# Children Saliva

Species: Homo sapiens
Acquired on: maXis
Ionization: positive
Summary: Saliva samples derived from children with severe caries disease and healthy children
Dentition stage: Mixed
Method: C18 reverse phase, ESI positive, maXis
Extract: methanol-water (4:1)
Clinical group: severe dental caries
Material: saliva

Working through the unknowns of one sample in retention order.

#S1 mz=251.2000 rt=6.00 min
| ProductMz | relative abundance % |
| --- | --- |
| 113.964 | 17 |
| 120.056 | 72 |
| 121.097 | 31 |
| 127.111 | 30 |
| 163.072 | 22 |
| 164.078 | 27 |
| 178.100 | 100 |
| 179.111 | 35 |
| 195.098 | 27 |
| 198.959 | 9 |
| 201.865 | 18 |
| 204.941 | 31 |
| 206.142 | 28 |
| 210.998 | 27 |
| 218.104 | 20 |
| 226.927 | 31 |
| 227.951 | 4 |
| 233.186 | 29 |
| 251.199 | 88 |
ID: The ion is C16H27O2+. This scan alone may not settle the call.

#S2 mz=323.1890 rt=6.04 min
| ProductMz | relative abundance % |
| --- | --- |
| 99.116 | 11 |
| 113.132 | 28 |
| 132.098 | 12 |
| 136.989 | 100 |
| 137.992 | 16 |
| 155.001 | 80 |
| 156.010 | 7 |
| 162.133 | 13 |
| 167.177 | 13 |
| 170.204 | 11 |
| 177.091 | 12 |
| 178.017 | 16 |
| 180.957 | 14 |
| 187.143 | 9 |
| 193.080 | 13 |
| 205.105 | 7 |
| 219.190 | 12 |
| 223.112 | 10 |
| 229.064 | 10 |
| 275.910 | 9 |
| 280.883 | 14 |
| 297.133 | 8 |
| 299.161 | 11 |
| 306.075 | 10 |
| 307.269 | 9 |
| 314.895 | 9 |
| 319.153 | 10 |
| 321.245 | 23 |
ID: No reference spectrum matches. Ranked ion formulas (unconfirmed): C18H28ClN2O+, score 0.13; C15H31O5S+, score 0.08. By mass alone: 113.132 C8H17+, 99.116 C7H15+.

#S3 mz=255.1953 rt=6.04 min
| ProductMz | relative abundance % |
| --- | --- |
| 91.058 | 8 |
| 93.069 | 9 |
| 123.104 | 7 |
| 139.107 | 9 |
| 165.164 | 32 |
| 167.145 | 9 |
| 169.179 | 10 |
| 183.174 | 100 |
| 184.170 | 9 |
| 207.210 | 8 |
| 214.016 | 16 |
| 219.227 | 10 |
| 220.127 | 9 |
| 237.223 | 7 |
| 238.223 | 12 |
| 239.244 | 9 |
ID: Tentative composition C15H27O3+. Estimated probability 0.77.
Peak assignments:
- 183.174 C12H23O+
- 165.164 C12H21+
- 93.069 C7H9+

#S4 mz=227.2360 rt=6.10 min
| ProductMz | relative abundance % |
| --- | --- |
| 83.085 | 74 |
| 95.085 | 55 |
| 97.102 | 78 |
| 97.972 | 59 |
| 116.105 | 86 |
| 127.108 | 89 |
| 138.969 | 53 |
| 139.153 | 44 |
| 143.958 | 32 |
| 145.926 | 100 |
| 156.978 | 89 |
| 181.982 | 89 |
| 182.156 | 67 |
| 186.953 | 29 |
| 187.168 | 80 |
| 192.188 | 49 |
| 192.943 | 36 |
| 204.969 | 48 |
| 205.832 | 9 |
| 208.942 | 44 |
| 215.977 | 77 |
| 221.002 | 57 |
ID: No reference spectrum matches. Formula: undetermined. By mass alone: 97.102 C7H13+, 83.085 C6H11+.

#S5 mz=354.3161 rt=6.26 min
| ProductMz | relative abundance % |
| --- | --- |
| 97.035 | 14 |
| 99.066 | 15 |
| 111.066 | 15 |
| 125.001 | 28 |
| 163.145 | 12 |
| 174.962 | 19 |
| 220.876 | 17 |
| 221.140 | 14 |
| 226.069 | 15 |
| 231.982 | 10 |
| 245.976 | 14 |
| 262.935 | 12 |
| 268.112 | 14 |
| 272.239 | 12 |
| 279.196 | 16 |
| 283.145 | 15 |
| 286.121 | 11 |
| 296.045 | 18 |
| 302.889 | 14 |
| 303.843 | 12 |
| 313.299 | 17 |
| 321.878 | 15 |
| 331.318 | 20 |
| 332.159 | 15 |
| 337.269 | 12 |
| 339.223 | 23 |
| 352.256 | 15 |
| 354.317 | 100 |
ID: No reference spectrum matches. Formula: undetermined. By mass alone: 111.066 C4H7N4+, 99.066 C3H7N4+.

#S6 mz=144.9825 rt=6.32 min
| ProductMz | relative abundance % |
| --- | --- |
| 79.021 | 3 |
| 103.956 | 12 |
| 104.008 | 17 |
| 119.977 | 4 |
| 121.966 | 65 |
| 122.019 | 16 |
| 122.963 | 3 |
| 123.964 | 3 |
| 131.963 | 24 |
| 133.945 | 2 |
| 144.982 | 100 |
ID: Reads as iron adduct ion (FeC3H7NO2+). Estimated probability 0.96.

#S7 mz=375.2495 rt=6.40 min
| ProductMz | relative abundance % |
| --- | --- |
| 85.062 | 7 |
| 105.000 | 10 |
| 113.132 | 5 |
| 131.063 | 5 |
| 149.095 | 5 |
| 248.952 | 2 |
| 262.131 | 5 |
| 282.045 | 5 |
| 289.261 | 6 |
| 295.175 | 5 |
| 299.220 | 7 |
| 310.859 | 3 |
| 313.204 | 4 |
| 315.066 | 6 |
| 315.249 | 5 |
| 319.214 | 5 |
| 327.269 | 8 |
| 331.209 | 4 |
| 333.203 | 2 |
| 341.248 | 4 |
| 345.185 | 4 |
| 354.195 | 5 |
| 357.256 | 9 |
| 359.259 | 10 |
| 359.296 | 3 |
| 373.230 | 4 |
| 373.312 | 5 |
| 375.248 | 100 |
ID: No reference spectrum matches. Formula: undetermined. Mass differences fit C3H6 to 333.203. By mass alone: 113.132 C8H17+.

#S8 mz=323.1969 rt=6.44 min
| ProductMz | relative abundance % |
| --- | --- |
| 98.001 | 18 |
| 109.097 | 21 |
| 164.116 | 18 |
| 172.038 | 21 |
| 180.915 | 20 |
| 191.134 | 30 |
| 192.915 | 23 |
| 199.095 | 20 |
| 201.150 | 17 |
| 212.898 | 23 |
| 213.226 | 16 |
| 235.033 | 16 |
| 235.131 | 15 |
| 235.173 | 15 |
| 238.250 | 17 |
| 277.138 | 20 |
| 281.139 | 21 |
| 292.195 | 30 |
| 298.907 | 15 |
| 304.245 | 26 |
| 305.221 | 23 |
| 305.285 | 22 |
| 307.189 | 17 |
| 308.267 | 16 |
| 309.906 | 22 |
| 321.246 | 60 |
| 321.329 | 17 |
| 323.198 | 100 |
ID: Tentative composition C20H28NaO2+. This ion alone may not settle the call. Some main peaks are unassigned, so the spectrum may be mixed.

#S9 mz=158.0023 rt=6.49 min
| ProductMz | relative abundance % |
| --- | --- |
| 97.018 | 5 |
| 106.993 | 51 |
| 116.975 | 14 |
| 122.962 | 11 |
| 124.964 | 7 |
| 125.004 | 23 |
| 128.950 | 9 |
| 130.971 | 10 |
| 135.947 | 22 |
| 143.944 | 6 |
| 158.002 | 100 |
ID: Likely inorganic or metal-containing ion. This scan alone may not settle the call. Estimated probability 0.70.

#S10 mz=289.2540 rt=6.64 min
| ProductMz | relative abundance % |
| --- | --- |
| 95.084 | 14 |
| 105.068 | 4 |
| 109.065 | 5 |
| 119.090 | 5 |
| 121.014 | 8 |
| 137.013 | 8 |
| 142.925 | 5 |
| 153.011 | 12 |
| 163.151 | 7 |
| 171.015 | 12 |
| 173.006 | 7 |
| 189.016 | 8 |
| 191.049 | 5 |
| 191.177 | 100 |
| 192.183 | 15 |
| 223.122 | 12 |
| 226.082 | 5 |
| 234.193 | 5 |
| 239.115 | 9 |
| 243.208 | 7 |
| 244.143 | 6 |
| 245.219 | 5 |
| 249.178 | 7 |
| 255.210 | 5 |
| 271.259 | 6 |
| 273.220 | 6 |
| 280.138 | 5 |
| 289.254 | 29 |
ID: Tentative composition C20H33O+. This scan alone may not settle the call. Some main peaks are unassigned, so the spectrum may be mixed.

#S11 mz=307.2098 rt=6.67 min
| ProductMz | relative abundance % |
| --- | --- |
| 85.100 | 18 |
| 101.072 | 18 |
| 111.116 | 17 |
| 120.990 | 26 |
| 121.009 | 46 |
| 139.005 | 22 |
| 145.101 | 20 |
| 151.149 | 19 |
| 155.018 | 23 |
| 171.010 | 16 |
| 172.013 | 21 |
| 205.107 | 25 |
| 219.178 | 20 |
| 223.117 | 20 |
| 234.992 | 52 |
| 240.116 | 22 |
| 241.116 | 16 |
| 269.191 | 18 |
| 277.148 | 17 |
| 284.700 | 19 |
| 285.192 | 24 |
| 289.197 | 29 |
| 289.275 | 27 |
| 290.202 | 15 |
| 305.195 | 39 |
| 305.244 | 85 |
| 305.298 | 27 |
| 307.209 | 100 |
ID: Tentative composition C19H31OS+. Some main peaks are unassigned, so the spectrum may be mixed.

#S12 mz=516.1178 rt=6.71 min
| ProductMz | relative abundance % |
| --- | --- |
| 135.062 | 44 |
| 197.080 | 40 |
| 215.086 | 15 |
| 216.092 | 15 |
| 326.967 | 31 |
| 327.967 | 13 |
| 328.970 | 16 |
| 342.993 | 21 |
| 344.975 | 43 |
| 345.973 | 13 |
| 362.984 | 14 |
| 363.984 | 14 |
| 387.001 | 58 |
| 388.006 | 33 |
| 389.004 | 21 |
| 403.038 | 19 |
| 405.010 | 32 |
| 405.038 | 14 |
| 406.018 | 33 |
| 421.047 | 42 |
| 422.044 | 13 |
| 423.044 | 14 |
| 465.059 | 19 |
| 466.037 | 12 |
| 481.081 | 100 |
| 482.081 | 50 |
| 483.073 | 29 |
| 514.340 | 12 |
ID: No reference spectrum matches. Formula: undetermined. Mass differences fit H2O + NH3 to 481.081.

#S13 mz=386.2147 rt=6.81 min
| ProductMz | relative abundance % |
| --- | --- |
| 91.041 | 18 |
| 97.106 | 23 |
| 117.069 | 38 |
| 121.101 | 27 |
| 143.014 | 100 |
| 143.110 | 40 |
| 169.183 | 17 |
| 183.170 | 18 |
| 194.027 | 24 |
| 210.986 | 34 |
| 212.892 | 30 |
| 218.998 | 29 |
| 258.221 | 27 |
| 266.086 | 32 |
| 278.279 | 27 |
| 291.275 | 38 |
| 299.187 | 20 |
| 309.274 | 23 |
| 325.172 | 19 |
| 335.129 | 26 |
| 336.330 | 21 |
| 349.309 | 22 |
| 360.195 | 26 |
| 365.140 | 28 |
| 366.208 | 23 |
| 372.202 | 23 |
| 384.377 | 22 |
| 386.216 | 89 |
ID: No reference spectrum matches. Formula: undetermined. Mass differences fit HF to 366.208. By mass alone: 121.101 C9H13+, 117.069 C9H9+.

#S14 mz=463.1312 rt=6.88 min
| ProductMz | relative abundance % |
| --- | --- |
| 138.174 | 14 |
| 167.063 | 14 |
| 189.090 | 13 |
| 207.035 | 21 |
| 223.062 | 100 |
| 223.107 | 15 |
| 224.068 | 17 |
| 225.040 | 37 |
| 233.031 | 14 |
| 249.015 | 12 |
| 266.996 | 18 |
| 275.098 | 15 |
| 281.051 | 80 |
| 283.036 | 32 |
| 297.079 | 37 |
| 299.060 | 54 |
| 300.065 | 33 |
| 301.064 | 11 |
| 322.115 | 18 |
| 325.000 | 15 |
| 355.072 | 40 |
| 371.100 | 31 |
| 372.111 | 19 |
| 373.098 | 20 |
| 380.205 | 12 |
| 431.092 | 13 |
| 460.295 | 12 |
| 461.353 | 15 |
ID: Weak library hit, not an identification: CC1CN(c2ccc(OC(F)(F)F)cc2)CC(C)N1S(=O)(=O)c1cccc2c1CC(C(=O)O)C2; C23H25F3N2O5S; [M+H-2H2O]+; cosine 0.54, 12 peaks. Formula: undetermined.

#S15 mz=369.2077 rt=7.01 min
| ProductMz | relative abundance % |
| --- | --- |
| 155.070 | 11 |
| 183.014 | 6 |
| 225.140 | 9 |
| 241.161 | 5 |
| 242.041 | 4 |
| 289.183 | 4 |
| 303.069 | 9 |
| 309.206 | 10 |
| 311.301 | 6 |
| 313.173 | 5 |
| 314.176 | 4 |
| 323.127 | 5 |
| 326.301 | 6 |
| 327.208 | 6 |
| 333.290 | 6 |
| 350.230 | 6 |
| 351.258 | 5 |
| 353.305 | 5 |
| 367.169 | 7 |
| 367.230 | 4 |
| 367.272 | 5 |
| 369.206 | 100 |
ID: Tentative composition C18H34NaO4S+. This ion alone may not settle the call.

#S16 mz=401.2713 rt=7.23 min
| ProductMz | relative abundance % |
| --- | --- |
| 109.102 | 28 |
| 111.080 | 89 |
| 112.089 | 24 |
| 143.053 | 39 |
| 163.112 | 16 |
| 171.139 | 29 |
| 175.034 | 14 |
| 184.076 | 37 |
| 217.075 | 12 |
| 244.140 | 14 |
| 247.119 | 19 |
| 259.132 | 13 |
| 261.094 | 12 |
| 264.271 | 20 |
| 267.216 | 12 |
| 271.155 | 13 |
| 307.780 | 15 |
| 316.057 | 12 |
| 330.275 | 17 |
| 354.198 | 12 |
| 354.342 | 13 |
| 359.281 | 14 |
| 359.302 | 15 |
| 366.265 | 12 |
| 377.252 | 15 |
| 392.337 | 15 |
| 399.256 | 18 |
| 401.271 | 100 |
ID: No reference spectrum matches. Formula: undetermined. By mass alone: 171.139 C10H19O2+, 163.112 C11H15O+, 109.102 C8H13+.

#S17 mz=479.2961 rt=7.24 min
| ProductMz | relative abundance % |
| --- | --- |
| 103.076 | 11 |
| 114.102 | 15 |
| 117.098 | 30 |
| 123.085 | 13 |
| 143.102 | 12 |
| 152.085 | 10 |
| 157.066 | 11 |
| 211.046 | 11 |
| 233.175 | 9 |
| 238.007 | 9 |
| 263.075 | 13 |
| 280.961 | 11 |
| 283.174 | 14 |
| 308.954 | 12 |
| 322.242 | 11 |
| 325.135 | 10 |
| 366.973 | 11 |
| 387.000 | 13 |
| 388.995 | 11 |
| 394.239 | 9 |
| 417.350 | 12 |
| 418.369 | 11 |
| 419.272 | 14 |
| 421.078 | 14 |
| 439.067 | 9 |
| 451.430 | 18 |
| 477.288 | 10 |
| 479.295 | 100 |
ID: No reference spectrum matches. Formula: undetermined. Mass differences fit C2H4O2 to 419.272. By mass alone: 103.076 C5H11O2+.

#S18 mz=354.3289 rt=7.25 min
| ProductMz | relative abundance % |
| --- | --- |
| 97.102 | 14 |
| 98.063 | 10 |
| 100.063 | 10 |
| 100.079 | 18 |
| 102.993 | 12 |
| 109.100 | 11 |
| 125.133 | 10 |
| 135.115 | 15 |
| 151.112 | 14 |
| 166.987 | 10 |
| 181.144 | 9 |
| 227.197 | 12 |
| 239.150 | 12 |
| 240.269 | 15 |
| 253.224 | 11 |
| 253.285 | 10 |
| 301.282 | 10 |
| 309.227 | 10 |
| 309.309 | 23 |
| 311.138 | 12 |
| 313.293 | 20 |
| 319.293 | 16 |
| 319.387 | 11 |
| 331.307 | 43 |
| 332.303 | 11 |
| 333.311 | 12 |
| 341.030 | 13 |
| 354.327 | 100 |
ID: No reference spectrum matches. Formula: undetermined. By mass alone: 151.112 C10H15O+, 125.133 C9H17+.

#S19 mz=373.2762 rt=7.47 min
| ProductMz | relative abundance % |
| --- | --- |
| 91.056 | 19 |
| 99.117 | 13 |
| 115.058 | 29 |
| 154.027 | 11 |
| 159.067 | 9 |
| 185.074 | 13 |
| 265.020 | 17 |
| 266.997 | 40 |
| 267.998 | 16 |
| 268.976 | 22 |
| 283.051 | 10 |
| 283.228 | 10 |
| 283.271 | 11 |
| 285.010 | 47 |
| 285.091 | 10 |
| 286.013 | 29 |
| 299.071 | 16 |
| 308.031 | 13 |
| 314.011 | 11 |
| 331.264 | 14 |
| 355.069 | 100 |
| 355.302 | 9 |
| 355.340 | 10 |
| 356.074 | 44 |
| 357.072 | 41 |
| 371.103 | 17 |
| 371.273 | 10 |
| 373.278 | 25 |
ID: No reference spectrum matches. Formula: undetermined. Mass differences fit C2H2O to 331.264. By mass alone: 99.117 C7H15+.
